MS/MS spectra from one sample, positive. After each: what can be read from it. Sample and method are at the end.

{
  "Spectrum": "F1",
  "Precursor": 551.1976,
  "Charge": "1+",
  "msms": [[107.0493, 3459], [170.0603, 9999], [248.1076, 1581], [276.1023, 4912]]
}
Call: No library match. Formula candidates: C36H27N2O4+ (93% of fragment height). Fragments with one fitting formula: 107.0493 C7H7O+. Eluted at 4.6 min.

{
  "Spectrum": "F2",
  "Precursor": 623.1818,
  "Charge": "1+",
  "msms": [[107.0492, 954, "C7H7O+"], [121.0286, 3276, "C7H5O2+"], [137.0600, 9999, "C8H9O2+"], [234.0918, 704, "C16H12NO+"], [342.0992, 1095, "C21H14N2O3+•"], [357.1249, 3425, "C22H17N2O3+"], [383.1175, 1091, "C27H15N2O+"], [385.0989, 1248], [386.1064, 891], [397.0978, 1632], [409.0978, 1227], [417.1235, 2505, "C27H17N2O3+"], [418.1289, 1345, "C24H20NO6+"], [425.0929, 684], [429.1240, 1254, "C28H17N2O3+"], [437.0919, 728], [443.1386, 851, "C29H19N2O3+"], [445.1176, 1960, "C28H17N2O4+"], [469.1224, 599], [471.1338, 1706, "C30H19N2O4+"], [475.1447, 6952, "C33H19N2O2+"], [476.1522, 2834, "C33H20N2O2+•"], [477.1533, 1378], [485.1280, 1006], [487.1374, 928], [502.1338, 642], [503.1401, 7587, "C34H19N2O3+"], [504.1477, 937], [531.1345, 8622, "C35H19N2O4+"], [532.1426, 1817, "C35H20N2O4+•"], [535.1666, 2459, "C35H23N2O4+"], [547.1663, 732, "C36H23N2O4+"], [559.1277, 1207, "C36H19N2O5+"], [563.1614, 7323, "C36H23N2O5+"], [591.1563, 3672, "C37H23N2O6+"], [623.1821, 6337, "C38H27N2O7+ (precursor)"]]
}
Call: Ion formula probably C38H27N2O7+. Eluted at 4.6 min.

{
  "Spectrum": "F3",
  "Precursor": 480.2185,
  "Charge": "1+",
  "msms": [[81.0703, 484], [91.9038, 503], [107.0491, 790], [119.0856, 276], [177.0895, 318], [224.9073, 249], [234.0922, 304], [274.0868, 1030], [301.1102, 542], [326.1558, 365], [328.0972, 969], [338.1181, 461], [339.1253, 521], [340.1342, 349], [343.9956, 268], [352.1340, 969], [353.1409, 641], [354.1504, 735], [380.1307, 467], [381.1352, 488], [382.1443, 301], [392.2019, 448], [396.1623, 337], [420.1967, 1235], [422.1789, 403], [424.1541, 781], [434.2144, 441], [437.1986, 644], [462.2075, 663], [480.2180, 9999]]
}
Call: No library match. Formula candidates: C31H30NO4+ (83% of fragment height). If C31H30NO4+: main product ions: 462.2075 C31H28NO3+, 424.1541 C27H22NO4+, 420.1967 C29H26NO2+, 392.2019 C28H26NO+, 382.1443 C25H20NO3+, 354.1504 C24H20NO2+, 352.1340 C24H18NO2+, 340.1342 C23H18NO2+, 338.1181 C23H16NO2+, 328.0972 C21H14NO3+, 326.1558 C23H20NO+, 274.0868 C18H12NO2+, 234.0922 C16H12NO+, 119.0856 C9H11+, 107.0491 C7H7O+, 81.0703 C6H9+. Losses from the precursor: H2O to 462.2075, C2H4O2 to 420.1967. Eluted at 4.7 min.

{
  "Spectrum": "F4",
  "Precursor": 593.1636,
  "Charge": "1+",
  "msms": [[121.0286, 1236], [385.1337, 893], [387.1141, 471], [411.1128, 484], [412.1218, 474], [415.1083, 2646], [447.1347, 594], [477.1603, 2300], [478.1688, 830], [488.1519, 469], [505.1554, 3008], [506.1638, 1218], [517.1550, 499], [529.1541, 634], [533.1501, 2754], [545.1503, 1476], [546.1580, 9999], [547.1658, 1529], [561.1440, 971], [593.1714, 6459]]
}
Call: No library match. Formula candidates: C24H34O15P+ (96% of fragment height). Eluted at 4.7 min.

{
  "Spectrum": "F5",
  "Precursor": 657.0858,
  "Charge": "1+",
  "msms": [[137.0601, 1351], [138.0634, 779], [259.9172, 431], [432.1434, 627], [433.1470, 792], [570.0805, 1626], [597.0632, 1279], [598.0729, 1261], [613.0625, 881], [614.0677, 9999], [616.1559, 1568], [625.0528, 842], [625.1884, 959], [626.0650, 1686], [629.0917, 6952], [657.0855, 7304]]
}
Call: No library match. No formula scored well. Losses from the precursor: CO to 629.0917, C2H4O2 to 597.0632. Fragments with one fitting formula: 137.0601 C8H9O2+. Eluted at 4.7 min.

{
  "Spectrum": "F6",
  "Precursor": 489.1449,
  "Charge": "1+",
  "msms": [[373.1347, 641, "C26H17N2O+"], [385.1344, 428, "C27H17N2O+"], [401.1292, 1786, "C27H17N2O2+"], [402.1369, 3198, "C27H18N2O2+•"], [411.1136, 626, "C28H15N2O2+"], [429.1241, 9999, "C28H17N2O3+"], [489.1451, 1168, "C30H21N2O5+ (precursor)"]]
}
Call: Ion formula probably C30H21N2O5+. This ion alone may not settle the call. Eluted at 4.7 min.

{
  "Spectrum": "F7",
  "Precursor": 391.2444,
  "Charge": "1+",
  "msms": [[149.0236, 9081, "C8H5O3+"], [167.0339, 792, "C8H7O4+"], [291.1640, 472], [309.1738, 739], [391.2453, 9999, "C21H36NaO5+ (precursor)"]]
}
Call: Ion formula probably C21H36NaO5+. Eluted at 4.8 min.

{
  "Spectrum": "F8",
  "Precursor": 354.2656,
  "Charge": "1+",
  "msms": [[79.0547, 422, "C6H7+"], [81.0702, 1020, "C6H9+"], [91.0544, 1030, "C7H7+"], [93.0702, 867, "C7H9+"], [95.0855, 797, "C7H11+"], [103.0754, 900], [105.0701, 666, "C8H9+"], [107.0857, 773, "C8H11+"], [119.0860, 545, "C9H11+"], [123.1170, 411, "C9H15+"], [133.1022, 518, "C10H13+"], [150.0777, 9999, "C6H8N5+"], [184.9590, 448], [354.2664, 8276, "C21H32N5+ (precursor)"]]
}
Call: Ion formula probably C21H32N5+. Eluted at 4.8 min.
Candidates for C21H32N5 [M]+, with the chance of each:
CC(C)=CCCC(C)=CCCC(C)=CCn1c[n+](C)c2ncnc(N)c21, p=49%
other, p=51%

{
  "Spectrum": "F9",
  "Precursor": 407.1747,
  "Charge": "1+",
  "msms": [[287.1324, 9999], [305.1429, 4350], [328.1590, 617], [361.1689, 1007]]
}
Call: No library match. Formula candidates: C19H27N4O4S+ (100% of fragment height); C18H31O8S+ (90% of fragment height); C21H28ClN2O4+ (100% of fragment height). Losses from the precursor: CH2O2 to 361.1689. Eluted at 4.9 min.

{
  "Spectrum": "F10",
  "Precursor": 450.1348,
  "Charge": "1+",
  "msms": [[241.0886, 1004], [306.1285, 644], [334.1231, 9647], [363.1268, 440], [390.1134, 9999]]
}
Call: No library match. Formula candidates: C28H20NO5+ (95% of fragment height). If C28H20NO5+: main product ions: 390.1134 C26H16NO3+, 334.1231 C24H16NO+, 306.1285 C23H16N+. Losses from the precursor: C2H4O2 to 390.1134. Eluted at 4.9 min.

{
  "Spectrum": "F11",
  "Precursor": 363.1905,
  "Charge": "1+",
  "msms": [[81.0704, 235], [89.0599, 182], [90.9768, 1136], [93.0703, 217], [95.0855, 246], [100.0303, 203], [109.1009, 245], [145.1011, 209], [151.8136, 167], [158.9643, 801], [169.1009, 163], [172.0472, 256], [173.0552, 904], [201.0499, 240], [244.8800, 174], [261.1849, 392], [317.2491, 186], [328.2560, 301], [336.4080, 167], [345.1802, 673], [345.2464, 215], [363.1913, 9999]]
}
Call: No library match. No formula scored well. Losses from the precursor: H2O to 345.1802. Fragments with one fitting formula: 173.0552 C6H9N2O4+, 169.1009 C13H13+, 145.1011 C11H13+, 109.1009 C8H13+, 95.0855 C7H11+, 93.0703 C7H9+, 89.0599 C4H9O2+, 81.0704 C6H9+. Often a marker: 89.0599 (polyethylene glycol unit); isomers are possible. Eluted at 4.9 min.

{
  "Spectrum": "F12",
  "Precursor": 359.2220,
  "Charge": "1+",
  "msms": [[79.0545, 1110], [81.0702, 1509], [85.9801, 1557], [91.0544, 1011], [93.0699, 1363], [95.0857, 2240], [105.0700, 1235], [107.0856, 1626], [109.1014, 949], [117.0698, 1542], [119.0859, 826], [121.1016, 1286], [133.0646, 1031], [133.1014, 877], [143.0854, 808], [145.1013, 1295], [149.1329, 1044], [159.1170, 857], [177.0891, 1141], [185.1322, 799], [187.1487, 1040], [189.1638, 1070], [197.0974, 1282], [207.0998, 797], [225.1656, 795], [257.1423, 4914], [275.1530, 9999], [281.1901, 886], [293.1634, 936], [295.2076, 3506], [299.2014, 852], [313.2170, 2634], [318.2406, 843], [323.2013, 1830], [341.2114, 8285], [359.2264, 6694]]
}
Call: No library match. No formula scored well. Losses from the precursor: H2O to 341.2114, 2 H2O to 323.2013, CH2O2 to 313.2170. Fragments with one fitting formula: 159.1170 C12H15+, 149.1329 C11H17+, 145.1013 C11H13+, 143.0854 C11H11+, 133.1014 C10H13+, 121.1016 C9H13+, 119.0859 C9H11+, 117.0698 C9H9+, 109.1014 C8H13+, 107.0856 C8H11+, 105.0700 C8H9+, 95.0857 C7H11+, 93.0699 C7H9+, 91.0544 C7H7+, 81.0702 C6H9+, 79.0545 C6H7+. Eluted at 4.9 min.

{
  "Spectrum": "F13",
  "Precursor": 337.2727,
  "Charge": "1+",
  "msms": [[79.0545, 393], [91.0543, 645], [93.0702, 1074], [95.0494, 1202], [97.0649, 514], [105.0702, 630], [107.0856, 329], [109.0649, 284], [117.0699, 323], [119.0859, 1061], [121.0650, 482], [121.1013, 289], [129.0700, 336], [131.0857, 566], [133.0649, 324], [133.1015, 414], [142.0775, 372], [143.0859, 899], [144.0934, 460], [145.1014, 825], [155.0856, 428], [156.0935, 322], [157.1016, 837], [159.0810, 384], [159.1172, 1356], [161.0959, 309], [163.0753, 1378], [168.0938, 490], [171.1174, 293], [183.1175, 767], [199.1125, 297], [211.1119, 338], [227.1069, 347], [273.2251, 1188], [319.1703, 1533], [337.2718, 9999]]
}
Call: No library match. No formula scored well. Fragments with one fitting formula: 133.1015 C10H13+, 131.0857 C10H11+, 129.0700 C10H9+, 121.1013 C9H13+, 121.0650 C8H9O+, 119.0859 C9H11+, 117.0699 C9H9+, 109.0649 C7H9O+, 107.0856 C8H11+, 105.0702 C8H9+, 97.0649 C6H9O+, 95.0494 C6H7O+, 93.0702 C7H9+, 91.0543 C7H7+, 79.0545 C6H7+. Often a marker: 91.0543 (benzyl or tropylium); isomers are possible. Eluted at 4.9 min.

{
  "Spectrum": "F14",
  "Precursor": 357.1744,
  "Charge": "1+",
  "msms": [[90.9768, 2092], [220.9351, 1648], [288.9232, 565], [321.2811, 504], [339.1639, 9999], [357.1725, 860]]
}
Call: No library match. Formula candidates: C19H25N4OS+ (65% of fragment height). Losses from the precursor: H2O to 339.1639. Eluted at 4.9 min.

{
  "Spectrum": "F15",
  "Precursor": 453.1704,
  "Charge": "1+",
  "msms": [[81.0702, 447, "C6H9+"], [91.0542, 723, "C7H7+"], [95.0493, 383, "C6H7O+"], [105.0699, 626, "C8H9+"], [107.0495, 1421, "C7H7O+"], [109.1013, 499, "C8H13+"], [119.0493, 2593, "C8H7O+"], [121.0285, 774, "C7H5O2+"], [121.0647, 562, "C8H9O+"], [121.1014, 361, "C9H13+"], [123.0443, 449, "C7H7O2+"], [131.0488, 356, "C9H7O+"], [131.0859, 732, "C10H11+"], [133.0651, 877, "C9H9O+"], [137.0597, 442, "C8H9O2+"], [145.0650, 526, "C10H9O+"], [145.1013, 464, "C11H13+"], [147.0441, 6591, "C9H7O2+"], [157.1014, 324, "C12H13+"], [159.0809, 1257, "C11H11O+"], [173.0603, 743, "C11H9O2+"], [185.0961, 436, "C13H13O+"], [185.1320, 332, "C14H17+"], [187.0752, 539, "C12H11O2+"], [233.0960, 362, "C17H13O+"], [303.1017, 386, "C20H15O3+"], [307.0963, 558, "C19H15O4+"], [315.1034, 493], [345.1125, 822, "C22H17O4+"], [359.1283, 1031, "C23H19O4+"], [371.1650, 563, "C25H23O3+"], [378.1272, 431], [393.1499, 491, "C27H21O3+"], [407.1292, 589, "C27H19O4+"], [421.1438, 583, "C28H21O4+"], [453.1702, 9999, "C29H25O5+ (precursor)"]]
}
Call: Ion formula probably C29H25O5+. Eluted at 4.9 min.

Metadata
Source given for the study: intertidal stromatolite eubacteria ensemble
Acquired on: Q Exactive
Preparation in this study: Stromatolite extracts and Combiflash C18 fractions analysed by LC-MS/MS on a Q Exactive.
Setting: intertidal pool
Study: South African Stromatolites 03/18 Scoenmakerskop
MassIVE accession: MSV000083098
